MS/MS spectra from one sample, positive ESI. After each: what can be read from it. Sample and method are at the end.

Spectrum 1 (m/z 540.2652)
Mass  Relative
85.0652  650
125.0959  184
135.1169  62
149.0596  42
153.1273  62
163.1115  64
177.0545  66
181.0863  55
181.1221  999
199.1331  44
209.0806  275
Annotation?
Best ion formula, uncertain: C23H42NO13+. RT = 251 s

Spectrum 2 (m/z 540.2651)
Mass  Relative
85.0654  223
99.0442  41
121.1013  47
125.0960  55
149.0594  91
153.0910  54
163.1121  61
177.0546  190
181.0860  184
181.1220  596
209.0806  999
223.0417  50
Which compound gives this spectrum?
Best ion formula, uncertain: C23H42NO13+. RT = 251 s

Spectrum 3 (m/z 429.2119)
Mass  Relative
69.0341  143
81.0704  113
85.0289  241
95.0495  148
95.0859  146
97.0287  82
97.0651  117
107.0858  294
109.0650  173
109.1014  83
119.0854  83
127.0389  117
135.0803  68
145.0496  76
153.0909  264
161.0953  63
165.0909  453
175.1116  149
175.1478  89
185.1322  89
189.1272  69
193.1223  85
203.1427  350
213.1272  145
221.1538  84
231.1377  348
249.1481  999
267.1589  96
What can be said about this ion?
Ion C21H33O9+, likely [M+H]+ of C21H32O9; structure open. RT = 253 s

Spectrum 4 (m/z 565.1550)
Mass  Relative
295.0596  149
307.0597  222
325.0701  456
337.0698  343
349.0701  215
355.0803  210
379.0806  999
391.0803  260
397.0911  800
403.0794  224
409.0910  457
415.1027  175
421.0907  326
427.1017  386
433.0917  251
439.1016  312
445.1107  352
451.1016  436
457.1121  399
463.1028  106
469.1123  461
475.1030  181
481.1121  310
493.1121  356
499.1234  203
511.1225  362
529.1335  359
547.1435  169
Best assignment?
Composition C26H29O14+; not identified further. RT = 245 s

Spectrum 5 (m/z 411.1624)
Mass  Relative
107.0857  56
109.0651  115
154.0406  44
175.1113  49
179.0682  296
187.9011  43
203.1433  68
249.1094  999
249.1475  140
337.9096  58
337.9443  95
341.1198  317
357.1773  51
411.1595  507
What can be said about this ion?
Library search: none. Ranked ion formulas (unconfirmed): C18H28NaO9+ 0.63. Top candidate: [M+Na]+ of C18H28O9. Neutral losses: C6H10O5 to 249.1094. By mass alone: 109.0651 C7H9O+, 107.0857 C8H11+. RT = 251 s

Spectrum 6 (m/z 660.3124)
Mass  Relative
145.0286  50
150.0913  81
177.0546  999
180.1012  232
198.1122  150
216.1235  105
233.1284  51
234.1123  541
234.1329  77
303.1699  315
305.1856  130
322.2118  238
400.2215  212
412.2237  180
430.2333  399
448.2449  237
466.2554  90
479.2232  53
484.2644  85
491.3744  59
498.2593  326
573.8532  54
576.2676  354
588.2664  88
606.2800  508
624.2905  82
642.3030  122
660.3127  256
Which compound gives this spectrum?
Ion C33H46N3O11+, likely [M+H]+ of C33H45N3O11; structure open. RT = 254 s.
Structure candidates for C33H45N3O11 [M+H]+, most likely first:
- COc1cc(C=CC(=O)NCCCN(CCCCNCC(=O)C(O)C(O)C(O)CO)C(=O)C=Cc2ccc(O)c(OC)c2)ccc1O (in silico) 0.13
- other 0.87

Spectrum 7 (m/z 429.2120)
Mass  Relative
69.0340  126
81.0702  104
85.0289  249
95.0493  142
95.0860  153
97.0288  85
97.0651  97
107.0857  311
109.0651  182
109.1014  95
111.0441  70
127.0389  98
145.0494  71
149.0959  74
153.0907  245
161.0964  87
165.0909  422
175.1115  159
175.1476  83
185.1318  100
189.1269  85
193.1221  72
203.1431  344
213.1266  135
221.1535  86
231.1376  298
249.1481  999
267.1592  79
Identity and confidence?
Ion C21H33O9+, likely [M+H]+ of C21H32O9; structure open. RT = 252 s

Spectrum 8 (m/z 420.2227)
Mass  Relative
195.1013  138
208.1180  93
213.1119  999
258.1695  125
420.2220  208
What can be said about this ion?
Ion C19H34NO9+, likely [M+NH4]+ of C19H30O9; structure open. A better scan would help confirm this. RT = 254 s

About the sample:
Species: Aglaonema commutatum
Instrument: Orbitrap Fusion
Setting: botanical garden, adult live plants
Material: flower
Study: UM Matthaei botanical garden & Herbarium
